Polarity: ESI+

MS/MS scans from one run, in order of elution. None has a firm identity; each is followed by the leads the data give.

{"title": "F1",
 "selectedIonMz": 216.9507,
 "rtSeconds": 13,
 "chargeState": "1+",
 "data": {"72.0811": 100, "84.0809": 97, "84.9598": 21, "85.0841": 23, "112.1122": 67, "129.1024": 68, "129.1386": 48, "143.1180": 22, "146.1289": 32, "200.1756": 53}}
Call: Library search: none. No formula scored well.

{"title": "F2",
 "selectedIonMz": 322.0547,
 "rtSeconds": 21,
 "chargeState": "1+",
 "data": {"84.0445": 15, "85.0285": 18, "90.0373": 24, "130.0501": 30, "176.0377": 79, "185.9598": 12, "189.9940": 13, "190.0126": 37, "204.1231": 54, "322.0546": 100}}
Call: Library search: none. No formula scored well. Losses from the precursor: C5H8O4 to 190.0126. Low-mass fragments fit 130.0501 C5H8NO3+, 85.0285 C4H5O2+, 84.0445 C4H6NO+. Commonly read as 84.0445 (glutamate or glutamine fragment), though other structures fit.

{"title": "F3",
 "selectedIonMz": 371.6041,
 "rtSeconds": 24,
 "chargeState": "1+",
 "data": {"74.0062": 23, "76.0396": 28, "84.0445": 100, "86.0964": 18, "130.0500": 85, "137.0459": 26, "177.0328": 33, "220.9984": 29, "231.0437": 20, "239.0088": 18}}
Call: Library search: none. No formula scored well. Low-mass fragments fit 137.0459 C5H5N4O+, 130.0500 C5H8NO3+, 86.0964 C5H12N+, 84.0445 C4H6NO+, 76.0396 C2H6NO2+. Commonly read as 86.0964 (leucine or isoleucine immonium), 84.0445 (glutamate or glutamine fragment), though other structures fit.

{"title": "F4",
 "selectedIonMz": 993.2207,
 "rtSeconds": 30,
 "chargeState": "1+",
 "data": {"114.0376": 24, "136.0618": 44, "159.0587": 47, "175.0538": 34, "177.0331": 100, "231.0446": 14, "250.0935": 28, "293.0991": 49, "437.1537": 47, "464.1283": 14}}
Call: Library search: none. No formula scored well. Low-mass fragments fit 136.0618 C5H6N5+. Commonly read as 136.0618 (protonated adenine), though other structures fit.

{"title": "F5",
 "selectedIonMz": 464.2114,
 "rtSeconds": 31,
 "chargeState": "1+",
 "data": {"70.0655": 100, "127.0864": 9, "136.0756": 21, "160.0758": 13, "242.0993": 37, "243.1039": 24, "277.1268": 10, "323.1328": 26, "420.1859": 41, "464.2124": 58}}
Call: C19H31N5NaO7+; most likely C19H31N5O7 as [M+Na]+. No structure assigned. This scan alone may not settle the call. Estimated probability 0.87.
Peak assignments: m/z 70.0655 C4H8N+ | m/z 127.0864 C6H11N2O+ | m/z 136.0756 C8H10NO+ | m/z 160.0758 C10H10NO+ | m/z 323.1328 C12H20N4NaO5+ | m/z 420.1859 C17H27N5NaO6+ | m/z 464.2124 precursor

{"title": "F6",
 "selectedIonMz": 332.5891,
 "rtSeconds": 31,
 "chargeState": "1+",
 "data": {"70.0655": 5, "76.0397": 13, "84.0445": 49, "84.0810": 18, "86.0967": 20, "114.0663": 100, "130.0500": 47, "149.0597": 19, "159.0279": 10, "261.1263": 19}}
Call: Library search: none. No formula scored well. Low-mass fragments fit 130.0500 C5H8NO3+, 114.0663 C4H8N3O+, 86.0967 C5H12N+, 84.0810 C5H10N+, 84.0445 C4H6NO+, 76.0397 C2H6NO2+, 70.0655 C4H8N+. Commonly read as 86.0967 (leucine or isoleucine immonium), 84.0810 (lysine or pipecolate immonium), 84.0445 (glutamate or glutamine fragment), though other structures fit.

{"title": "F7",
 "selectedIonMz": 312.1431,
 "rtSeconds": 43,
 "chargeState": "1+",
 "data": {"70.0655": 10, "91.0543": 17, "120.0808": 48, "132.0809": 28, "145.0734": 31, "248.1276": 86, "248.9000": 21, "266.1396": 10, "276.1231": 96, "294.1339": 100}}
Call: Ion formula probably C15H22NO6+. This scan alone may not settle the call. Estimated probability 0.60.
Peak assignments: m/z 70.0655 C4H8N+ | m/z 91.0543 C7H7+ | m/z 120.0808 C8H10N+ | m/z 132.0809 C9H10N+ | m/z 248.1276 C14H18NO3+ | m/z 266.1396 C14H20NO4+ | m/z 276.1231 C15H18NO4+ | m/z 294.1339 C15H20NO5+

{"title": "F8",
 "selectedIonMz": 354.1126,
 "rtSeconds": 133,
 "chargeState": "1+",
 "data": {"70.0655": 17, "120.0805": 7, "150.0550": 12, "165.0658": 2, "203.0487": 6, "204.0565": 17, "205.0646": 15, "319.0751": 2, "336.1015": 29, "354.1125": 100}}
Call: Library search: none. Candidate ion formulas, none certain: C15H20N3O5S+ (score 0.19, explains 92%). Losses from the precursor: H2O to 336.1015. Low-mass fragments fit 120.0805 C8H10N+, 70.0655 C4H8N+. Commonly read as 120.0805 (phenylalanine immonium), 70.0655 (proline immonium), though other structures fit.

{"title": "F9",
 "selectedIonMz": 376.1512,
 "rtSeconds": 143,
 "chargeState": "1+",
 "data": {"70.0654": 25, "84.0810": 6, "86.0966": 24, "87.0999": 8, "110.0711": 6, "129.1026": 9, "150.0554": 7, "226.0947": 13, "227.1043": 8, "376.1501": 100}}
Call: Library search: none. Candidate ion formulas, none certain: C18H22N3O6+ (score 0.13, explains 82%). Low-mass fragments fit 129.1026 C6H13N2O+, 110.0711 C5H8N3+, 86.0966 C5H12N+, 84.0810 C5H10N+, 70.0654 C4H8N+. Commonly read as 110.0711 (histidine immonium), 86.0966 (leucine or isoleucine immonium), 84.0810 (lysine or pipecolate immonium), though other structures fit.

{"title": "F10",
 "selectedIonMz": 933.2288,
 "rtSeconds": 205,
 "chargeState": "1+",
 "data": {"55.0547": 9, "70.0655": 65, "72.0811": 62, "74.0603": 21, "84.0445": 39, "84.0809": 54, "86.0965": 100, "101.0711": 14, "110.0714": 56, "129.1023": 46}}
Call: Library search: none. No formula scored well. Low-mass fragments fit 129.1023 C6H13N2O+, 110.0714 C5H8N3+, 101.0711 C4H9N2O+, 86.0965 C5H12N+, 84.0809 C5H10N+, 84.0445 C4H6NO+, 74.0603 C3H8NO+, 72.0811 C4H10N+, 70.0655 C4H8N+, 55.0547 C4H7+. Commonly read as 110.0714 (histidine immonium), 86.0965 (leucine or isoleucine immonium), 84.0809 (lysine or pipecolate immonium), though other structures fit.

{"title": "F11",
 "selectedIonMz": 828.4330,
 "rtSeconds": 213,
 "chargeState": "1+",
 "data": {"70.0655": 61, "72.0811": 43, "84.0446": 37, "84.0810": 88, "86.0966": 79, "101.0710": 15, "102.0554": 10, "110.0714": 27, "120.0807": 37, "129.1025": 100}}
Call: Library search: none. No formula scored well. Low-mass fragments fit 129.1025 C6H13N2O+, 120.0807 C8H10N+, 110.0714 C5H8N3+, 102.0554 C4H8NO2+, 101.0710 C4H9N2O+, 86.0966 C5H12N+, 84.0810 C5H10N+, 84.0446 C4H6NO+, 72.0811 C4H10N+, 70.0655 C4H8N+. Commonly read as 120.0807 (phenylalanine immonium), 110.0714 (histidine immonium), 86.0966 (leucine or isoleucine immonium), though other structures fit.

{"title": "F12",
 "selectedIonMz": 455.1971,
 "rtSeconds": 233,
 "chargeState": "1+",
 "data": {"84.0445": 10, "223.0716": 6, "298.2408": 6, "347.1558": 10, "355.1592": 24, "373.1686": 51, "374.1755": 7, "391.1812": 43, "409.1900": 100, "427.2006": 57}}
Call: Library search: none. Candidate ion formulas, none certain: C28H27N2O4+ (score 0.77, explains 73%). Top candidate: [M+H]+ of C28H26N2O4. Assuming C28H27N2O4+: peaks explained: 427.2006 C27H27N2O3+, 409.1900 C27H25N2O2+, 391.1812 C27H23N2O+, 374.1755 C24H24NO3+, 347.1558 C25H19N2+, 223.0716 C10H11N2O4+, 84.0445 C4H6NO+. Losses from the precursor: CH2O2 + H2O to 391.1812.

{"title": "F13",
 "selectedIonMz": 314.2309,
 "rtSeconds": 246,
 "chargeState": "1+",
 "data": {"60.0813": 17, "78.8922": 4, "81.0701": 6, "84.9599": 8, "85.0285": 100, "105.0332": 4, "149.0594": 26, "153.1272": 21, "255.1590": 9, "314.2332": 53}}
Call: Ion formula probably C17H32NO4+. Likely class: Fatty Acyls. Estimated probability 0.62.
Peak assignments: m/z 60.0813 C3H10N+ | m/z 81.0701 C6H9+ | m/z 85.0285 C4H5O2+ | m/z 105.0332 C7H5O+ | m/z 149.0594 C9H9O2+ | m/z 153.1272 C10H17O+ | m/z 255.1590 C14H23O4+ | m/z 314.2332 precursor

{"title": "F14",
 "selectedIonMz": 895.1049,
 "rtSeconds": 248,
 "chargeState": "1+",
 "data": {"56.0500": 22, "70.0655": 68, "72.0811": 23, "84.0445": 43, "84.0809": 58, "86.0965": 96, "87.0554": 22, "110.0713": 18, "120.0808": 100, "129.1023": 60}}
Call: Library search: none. No formula scored well. Low-mass fragments fit 129.1023 C6H13N2O+, 120.0808 C8H10N+, 110.0713 C5H8N3+, 87.0554 C3H7N2O+, 86.0965 C5H12N+, 84.0809 C5H10N+, 84.0445 C4H6NO+, 72.0811 C4H10N+, 70.0655 C4H8N+, 56.0500 C3H6N+. Commonly read as 120.0808 (phenylalanine immonium), 110.0713 (histidine immonium), 86.0965 (leucine or isoleucine immonium), though other structures fit.

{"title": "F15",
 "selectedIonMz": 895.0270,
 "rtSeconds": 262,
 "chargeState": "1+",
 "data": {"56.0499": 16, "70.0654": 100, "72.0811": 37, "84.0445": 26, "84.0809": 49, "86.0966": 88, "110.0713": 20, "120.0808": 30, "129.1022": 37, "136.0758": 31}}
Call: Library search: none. No formula scored well. Low-mass fragments fit 136.0758 C8H10NO+, 129.1022 C6H13N2O+, 120.0808 C8H10N+, 110.0713 C5H8N3+, 86.0966 C5H12N+, 84.0809 C5H10N+, 84.0445 C4H6NO+, 72.0811 C4H10N+, 70.0654 C4H8N+, 56.0499 C3H6N+. Commonly read as 136.0758 (tyrosine immonium), 120.0808 (phenylalanine immonium), 110.0713 (histidine immonium), though other structures fit.

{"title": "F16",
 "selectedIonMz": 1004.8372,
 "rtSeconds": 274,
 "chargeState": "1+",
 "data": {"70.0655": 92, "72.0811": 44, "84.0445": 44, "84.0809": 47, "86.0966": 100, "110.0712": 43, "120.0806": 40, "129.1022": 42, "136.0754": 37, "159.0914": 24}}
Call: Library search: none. No formula scored well. Low-mass fragments fit 159.0914 C10H11N2+, 136.0754 C8H10NO+, 129.1022 C6H13N2O+, 120.0806 C8H10N+, 110.0712 C5H8N3+, 86.0966 C5H12N+, 84.0809 C5H10N+, 84.0445 C4H6NO+, 72.0811 C4H10N+, 70.0655 C4H8N+. Commonly read as 159.0914 (tryptophan immonium), 136.0754 (tyrosine immonium), 120.0806 (phenylalanine immonium), though other structures fit.

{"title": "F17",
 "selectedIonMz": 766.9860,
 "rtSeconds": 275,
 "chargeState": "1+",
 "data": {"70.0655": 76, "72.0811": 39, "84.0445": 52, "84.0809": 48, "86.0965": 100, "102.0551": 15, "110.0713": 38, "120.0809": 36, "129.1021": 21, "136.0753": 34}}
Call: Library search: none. No formula scored well. Low-mass fragments fit 129.1021 C6H13N2O+, 120.0809 C8H10N+, 110.0713 C5H8N3+, 102.0551 C4H8NO2+, 86.0965 C5H12N+, 84.0809 C5H10N+, 84.0445 C4H6NO+, 72.0811 C4H10N+, 70.0655 C4H8N+. Commonly read as 120.0809 (phenylalanine immonium), 110.0713 (histidine immonium), 86.0965 (leucine or isoleucine immonium), though other structures fit.

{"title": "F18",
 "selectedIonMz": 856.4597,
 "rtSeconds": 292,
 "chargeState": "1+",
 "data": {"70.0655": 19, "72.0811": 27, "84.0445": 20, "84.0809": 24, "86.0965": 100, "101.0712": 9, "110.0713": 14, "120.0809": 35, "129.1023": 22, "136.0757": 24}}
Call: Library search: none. No formula scored well. Low-mass fragments fit 136.0757 C8H10NO+, 129.1023 C6H13N2O+, 120.0809 C8H10N+, 110.0713 C5H8N3+, 101.0712 C4H9N2O+, 86.0965 C5H12N+, 84.0809 C5H10N+, 84.0445 C4H6NO+, 72.0811 C4H10N+, 70.0655 C4H8N+. Commonly read as 136.0757 (tyrosine immonium), 120.0809 (phenylalanine immonium), 86.0965 (leucine or isoleucine immonium), though other structures fit.

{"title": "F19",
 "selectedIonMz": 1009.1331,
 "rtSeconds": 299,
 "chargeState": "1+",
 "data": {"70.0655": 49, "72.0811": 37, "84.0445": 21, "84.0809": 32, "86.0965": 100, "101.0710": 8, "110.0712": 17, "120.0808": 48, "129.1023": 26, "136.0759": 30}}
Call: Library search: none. No formula scored well. Low-mass fragments fit 136.0759 C8H10NO+, 129.1023 C6H13N2O+, 120.0808 C8H10N+, 110.0712 C5H8N3+, 101.0710 C4H9N2O+, 86.0965 C5H12N+, 84.0809 C5H10N+, 84.0445 C4H6NO+, 72.0811 C4H10N+, 70.0655 C4H8N+. Commonly read as 136.0759 (tyrosine immonium), 120.0808 (phenylalanine immonium), 110.0712 (histidine immonium), though other structures fit.

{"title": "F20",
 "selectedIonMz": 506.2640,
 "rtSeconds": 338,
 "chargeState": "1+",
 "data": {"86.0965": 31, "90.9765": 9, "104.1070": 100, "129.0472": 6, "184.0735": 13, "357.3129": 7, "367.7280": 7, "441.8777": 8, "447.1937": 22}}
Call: A weak lead: LPC 14:0, C22H46NO7P, [M+K]+. Another ion of the same compound would help confirm this. Estimated probability 0.69.
Peak assignments: m/z 86.0965 C5H12N+ | m/z 104.1070 C5H14NO+

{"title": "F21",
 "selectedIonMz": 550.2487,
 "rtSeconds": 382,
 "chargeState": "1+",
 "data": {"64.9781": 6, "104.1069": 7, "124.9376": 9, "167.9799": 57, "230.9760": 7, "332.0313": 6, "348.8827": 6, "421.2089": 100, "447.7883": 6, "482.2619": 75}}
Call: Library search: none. No formula scored well. Low-mass fragments fit 104.1069 C5H14NO+.
